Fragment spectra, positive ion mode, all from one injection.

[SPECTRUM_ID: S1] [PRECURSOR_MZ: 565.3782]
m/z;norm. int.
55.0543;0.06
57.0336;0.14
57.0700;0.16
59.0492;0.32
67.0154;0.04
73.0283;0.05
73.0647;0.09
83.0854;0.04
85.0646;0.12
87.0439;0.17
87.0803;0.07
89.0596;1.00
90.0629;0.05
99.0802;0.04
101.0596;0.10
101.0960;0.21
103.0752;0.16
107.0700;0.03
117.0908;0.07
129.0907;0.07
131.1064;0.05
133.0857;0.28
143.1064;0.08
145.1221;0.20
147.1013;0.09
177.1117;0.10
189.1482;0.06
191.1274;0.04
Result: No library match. No formula scored well. Fragments with one fitting formula: 89.0596 C4H9O2+, 87.0439 C4H7O2+, 59.0492 C3H7O+, 57.0700 C4H9+, 57.0336 C3H5O+, 55.0543 C4H7+. Retention 19.2 min.

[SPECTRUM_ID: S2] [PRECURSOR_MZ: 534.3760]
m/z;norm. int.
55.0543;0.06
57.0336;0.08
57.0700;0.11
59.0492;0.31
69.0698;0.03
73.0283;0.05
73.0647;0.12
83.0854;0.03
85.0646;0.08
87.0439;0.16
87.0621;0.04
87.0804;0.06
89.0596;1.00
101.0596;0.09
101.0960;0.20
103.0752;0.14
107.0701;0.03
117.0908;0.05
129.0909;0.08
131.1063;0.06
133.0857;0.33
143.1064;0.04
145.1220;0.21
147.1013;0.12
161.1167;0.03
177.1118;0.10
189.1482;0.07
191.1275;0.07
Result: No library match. No formula scored well. Fragments with one fitting formula: 129.0909 C7H13O2+, 101.0596 C5H9O2+, 89.0596 C4H9O2+, 87.0439 C4H7O2+, 73.0283 C3H5O2+, 59.0492 C3H7O+, 57.0700 C4H9+, 57.0336 C3H5O+, 55.0543 C4H7+. Retention 19.2 min.

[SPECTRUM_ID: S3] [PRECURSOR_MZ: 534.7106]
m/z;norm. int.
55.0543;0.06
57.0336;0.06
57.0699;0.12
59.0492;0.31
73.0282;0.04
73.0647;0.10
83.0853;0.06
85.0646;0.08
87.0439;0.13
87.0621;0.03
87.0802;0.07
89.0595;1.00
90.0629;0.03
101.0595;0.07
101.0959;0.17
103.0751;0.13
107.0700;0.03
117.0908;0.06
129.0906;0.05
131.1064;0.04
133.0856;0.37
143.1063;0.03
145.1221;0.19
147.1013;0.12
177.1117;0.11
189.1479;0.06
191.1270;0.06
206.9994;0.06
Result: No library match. No formula scored well. Fragments with one fitting formula: 89.0595 C4H9O2+, 87.0439 C4H7O2+, 83.0853 C6H11+, 59.0492 C3H7O+, 57.0699 C4H9+, 57.0336 C3H5O+, 55.0543 C4H7+. Retention 19.2 min.

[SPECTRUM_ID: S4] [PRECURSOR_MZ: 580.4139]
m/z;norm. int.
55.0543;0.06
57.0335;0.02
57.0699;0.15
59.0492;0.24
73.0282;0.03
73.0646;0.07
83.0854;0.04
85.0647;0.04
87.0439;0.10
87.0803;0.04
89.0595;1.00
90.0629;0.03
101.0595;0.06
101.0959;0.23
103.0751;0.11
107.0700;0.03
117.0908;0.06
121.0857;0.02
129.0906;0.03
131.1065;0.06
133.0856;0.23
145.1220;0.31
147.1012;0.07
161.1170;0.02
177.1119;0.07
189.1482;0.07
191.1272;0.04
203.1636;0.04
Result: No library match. No formula scored well. Fragments with one fitting formula: 89.0595 C4H9O2+, 87.0439 C4H7O2+, 59.0492 C3H7O+, 57.0699 C4H9+, 55.0543 C4H7+. Retention 19.2 min.

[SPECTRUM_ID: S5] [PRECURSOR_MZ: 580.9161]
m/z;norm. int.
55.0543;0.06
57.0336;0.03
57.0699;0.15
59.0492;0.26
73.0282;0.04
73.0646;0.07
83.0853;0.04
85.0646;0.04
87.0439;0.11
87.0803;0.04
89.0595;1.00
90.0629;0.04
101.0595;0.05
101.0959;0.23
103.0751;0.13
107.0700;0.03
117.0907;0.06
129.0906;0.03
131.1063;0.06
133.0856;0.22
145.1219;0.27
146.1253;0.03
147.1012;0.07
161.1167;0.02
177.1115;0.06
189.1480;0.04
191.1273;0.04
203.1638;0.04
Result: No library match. No formula scored well. Fragments with one fitting formula: 89.0595 C4H9O2+, 87.0439 C4H7O2+, 59.0492 C3H7O+, 57.0699 C4H9+, 55.0543 C4H7+. Retention 19.2 min.

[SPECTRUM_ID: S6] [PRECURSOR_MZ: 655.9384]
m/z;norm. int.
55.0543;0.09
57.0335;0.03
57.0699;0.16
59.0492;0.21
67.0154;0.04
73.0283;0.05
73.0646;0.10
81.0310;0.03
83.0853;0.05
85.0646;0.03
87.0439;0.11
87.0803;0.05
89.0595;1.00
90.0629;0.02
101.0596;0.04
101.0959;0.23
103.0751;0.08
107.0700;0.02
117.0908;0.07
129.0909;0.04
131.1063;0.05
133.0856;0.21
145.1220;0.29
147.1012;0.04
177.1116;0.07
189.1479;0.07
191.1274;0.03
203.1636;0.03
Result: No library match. No formula scored well. Fragments with one fitting formula: 89.0595 C4H9O2+, 87.0439 C4H7O2+, 59.0492 C3H7O+, 57.0699 C4H9+, 55.0543 C4H7+. Retention 19.3 min.

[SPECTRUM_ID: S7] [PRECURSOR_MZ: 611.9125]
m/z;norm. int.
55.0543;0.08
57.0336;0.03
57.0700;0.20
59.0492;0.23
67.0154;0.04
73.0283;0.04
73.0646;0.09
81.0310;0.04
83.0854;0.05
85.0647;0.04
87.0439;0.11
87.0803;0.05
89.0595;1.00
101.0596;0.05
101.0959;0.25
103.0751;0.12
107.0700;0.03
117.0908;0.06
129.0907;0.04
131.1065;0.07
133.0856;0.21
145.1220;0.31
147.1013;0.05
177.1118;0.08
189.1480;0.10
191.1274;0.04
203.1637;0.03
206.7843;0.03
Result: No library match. No formula scored well. Fragments with one fitting formula: 89.0595 C4H9O2+, 87.0439 C4H7O2+, 83.0854 C6H11+, 59.0492 C3H7O+, 57.0700 C4H9+, 55.0543 C4H7+. Retention 19.3 min.

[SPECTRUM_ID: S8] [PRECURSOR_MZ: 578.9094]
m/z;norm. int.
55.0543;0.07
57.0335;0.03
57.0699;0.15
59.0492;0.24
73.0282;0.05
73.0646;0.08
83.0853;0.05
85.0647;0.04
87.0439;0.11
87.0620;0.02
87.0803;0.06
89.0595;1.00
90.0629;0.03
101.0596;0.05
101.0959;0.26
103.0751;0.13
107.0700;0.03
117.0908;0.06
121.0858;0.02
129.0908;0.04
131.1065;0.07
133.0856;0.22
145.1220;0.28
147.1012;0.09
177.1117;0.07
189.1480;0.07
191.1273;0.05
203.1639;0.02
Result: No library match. No formula scored well. Fragments with one fitting formula: 89.0595 C4H9O2+, 87.0439 C4H7O2+, 83.0853 C6H11+, 59.0492 C3H7O+, 57.0699 C4H9+, 55.0543 C4H7+. Retention 19.3 min.

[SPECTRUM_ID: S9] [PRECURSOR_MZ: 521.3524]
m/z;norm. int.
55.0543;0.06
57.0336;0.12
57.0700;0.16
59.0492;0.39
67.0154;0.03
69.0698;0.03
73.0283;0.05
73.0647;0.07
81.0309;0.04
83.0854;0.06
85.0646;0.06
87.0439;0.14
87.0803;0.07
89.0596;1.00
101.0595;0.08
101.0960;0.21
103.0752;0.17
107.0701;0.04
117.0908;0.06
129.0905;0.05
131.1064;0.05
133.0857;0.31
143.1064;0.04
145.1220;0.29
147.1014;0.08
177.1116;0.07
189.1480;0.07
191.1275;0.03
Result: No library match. No formula scored well. Fragments with one fitting formula: 147.1014 C7H15O3+, 101.0960 C6H13O+, 89.0596 C4H9O2+, 87.0439 C4H7O2+, 83.0854 C6H11+, 59.0492 C3H7O+, 57.0700 C4H9+, 57.0336 C3H5O+, 55.0543 C4H7+. Retention 19.3 min.

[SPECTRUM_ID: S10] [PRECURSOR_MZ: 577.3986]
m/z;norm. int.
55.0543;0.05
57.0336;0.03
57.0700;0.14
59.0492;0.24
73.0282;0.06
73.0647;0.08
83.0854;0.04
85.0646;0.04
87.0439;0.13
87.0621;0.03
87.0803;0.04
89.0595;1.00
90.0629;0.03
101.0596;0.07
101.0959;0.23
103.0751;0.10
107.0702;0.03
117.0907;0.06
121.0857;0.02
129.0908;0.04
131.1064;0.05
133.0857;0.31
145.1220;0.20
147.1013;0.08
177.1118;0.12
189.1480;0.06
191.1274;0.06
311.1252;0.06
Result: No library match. No formula scored well. Fragments with one fitting formula: 89.0595 C4H9O2+, 87.0439 C4H7O2+, 73.0282 C3H5O2+, 59.0492 C3H7O+, 57.0700 C4H9+, 55.0543 C4H7+. Retention 19.3 min.

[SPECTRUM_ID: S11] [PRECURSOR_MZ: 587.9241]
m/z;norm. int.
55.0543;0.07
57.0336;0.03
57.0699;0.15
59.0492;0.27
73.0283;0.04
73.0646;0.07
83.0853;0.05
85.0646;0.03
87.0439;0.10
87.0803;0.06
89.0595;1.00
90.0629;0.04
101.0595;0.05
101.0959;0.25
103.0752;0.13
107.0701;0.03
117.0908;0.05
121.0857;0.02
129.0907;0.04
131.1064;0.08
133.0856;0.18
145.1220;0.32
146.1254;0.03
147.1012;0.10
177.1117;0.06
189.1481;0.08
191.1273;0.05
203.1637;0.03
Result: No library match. No formula scored well. Fragments with one fitting formula: 89.0595 C4H9O2+, 87.0439 C4H7O2+, 83.0853 C6H11+, 59.0492 C3H7O+, 57.0699 C4H9+, 55.0543 C4H7+. Retention 19.4 min.

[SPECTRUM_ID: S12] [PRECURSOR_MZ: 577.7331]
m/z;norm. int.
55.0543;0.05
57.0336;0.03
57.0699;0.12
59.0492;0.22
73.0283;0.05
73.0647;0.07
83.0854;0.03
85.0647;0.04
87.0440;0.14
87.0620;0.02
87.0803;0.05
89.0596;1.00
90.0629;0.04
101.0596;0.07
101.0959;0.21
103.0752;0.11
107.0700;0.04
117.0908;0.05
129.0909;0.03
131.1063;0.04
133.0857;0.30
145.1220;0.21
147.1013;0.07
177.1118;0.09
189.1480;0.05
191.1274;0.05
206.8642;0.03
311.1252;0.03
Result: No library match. No formula scored well. Fragments with one fitting formula: 89.0596 C4H9O2+, 87.0440 C4H7O2+, 59.0492 C3H7O+, 57.0699 C4H9+. Retention 19.4 min.

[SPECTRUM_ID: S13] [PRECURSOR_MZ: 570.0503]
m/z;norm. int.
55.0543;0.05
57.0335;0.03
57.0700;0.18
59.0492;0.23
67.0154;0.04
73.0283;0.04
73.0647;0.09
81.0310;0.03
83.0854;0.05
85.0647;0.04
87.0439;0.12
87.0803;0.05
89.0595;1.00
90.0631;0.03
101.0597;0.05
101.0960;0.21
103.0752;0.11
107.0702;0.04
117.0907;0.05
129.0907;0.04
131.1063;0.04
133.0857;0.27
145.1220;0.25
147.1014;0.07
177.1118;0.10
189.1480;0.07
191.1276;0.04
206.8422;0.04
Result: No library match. No formula scored well. Fragments with one fitting formula: 101.0597 C5H9O2+, 89.0595 C4H9O2+, 87.0439 C4H7O2+, 59.0492 C3H7O+, 57.0700 C4H9+, 55.0543 C4H7+. Retention 19.4 min.

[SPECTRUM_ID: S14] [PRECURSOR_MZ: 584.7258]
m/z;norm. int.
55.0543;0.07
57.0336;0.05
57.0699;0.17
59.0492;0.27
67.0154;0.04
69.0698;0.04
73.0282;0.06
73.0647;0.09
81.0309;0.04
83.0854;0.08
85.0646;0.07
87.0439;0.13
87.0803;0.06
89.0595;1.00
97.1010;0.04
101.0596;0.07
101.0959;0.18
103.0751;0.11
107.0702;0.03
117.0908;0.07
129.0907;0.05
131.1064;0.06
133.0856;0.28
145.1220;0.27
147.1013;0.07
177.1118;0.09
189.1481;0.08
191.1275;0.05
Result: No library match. No formula scored well. Fragments with one fitting formula: 89.0595 C4H9O2+, 87.0439 C4H7O2+, 83.0854 C6H11+, 73.0282 C3H5O2+, 59.0492 C3H7O+, 57.0699 C4H9+, 55.0543 C4H7+. Retention 19.4 min.

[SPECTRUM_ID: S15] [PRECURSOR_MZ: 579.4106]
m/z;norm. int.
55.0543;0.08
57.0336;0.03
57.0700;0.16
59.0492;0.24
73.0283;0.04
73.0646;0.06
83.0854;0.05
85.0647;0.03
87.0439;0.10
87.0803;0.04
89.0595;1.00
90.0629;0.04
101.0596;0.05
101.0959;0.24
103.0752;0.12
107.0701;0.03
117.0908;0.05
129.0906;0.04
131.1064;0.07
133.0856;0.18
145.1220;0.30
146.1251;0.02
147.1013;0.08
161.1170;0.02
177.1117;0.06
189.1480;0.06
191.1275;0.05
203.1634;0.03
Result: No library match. Candidate ion formulas, none certain: C30H59O10+ (97% of fragment height). Fragments with one fitting formula: 89.0595 C4H9O2+, 87.0439 C4H7O2+, 83.0854 C6H11+, 59.0492 C3H7O+, 57.0700 C4H9+, 55.0543 C4H7+. Retention 19.4 min.

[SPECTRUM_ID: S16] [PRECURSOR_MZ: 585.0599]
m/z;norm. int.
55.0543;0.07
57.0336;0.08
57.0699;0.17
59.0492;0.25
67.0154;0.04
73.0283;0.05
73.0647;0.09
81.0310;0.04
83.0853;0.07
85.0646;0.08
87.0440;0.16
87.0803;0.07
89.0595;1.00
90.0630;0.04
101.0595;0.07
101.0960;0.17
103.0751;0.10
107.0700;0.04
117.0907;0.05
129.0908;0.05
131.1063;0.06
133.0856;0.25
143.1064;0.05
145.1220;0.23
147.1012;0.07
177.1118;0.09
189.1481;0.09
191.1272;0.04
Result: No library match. No formula scored well. Fragments with one fitting formula: 89.0595 C4H9O2+, 87.0440 C4H7O2+, 83.0853 C6H11+, 73.0283 C3H5O2+, 59.0492 C3H7O+, 57.0699 C4H9+, 57.0336 C3H5O+, 55.0543 C4H7+. Retention 19.4 min.

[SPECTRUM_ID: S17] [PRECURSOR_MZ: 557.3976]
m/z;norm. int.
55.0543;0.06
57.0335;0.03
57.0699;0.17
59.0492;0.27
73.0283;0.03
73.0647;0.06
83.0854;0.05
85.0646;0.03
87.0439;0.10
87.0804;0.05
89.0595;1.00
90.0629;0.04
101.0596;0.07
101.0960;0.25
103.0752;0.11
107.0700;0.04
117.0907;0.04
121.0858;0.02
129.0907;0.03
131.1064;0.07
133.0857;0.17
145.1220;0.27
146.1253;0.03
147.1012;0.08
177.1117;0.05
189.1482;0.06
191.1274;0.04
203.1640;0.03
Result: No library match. No formula scored well. Fragments with one fitting formula: 89.0595 C4H9O2+, 87.0439 C4H7O2+, 83.0854 C6H11+, 59.0492 C3H7O+, 57.0699 C4H9+, 55.0543 C4H7+. Retention 19.4 min.

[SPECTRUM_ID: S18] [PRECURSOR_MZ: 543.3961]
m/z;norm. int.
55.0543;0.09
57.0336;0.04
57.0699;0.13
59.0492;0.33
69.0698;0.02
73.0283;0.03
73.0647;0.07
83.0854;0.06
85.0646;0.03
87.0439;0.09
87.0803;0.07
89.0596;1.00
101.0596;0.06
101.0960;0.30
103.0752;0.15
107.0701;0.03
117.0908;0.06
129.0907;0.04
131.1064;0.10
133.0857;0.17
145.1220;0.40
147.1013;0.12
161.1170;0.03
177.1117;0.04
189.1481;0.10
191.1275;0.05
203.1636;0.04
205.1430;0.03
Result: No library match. No formula scored well. Fragments with one fitting formula: 89.0596 C4H9O2+, 87.0439 C4H7O2+, 83.0854 C6H11+, 59.0492 C3H7O+, 57.0699 C4H9+, 55.0543 C4H7+. Retention 19.4 min.

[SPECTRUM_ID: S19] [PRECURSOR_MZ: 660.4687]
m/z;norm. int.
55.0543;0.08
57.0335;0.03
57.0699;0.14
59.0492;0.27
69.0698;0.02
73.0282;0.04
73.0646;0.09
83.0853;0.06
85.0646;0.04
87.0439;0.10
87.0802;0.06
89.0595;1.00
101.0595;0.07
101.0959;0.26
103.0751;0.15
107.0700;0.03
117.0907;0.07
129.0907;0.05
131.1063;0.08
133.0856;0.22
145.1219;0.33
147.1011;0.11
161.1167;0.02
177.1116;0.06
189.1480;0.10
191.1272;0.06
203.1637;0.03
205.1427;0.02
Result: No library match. Candidate ion formulas, none certain: C35H66NO10+ (100% of fragment height). Fragments with one fitting formula: 89.0595 C4H9O2+, 87.0439 C4H7O2+, 83.0853 C6H11+, 59.0492 C3H7O+, 57.0699 C4H9+, 55.0543 C4H7+. Retention 19.4 min.

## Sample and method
Acquired on: Q Exactive HF
Preparation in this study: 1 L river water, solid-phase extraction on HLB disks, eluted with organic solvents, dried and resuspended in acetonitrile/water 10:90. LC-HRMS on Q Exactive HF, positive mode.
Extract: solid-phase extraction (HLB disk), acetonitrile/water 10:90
Setting: river, Luxembourg monitoring
Material: river surface water
Method: LC-HRMS Q Exactive HF, positive mode
Data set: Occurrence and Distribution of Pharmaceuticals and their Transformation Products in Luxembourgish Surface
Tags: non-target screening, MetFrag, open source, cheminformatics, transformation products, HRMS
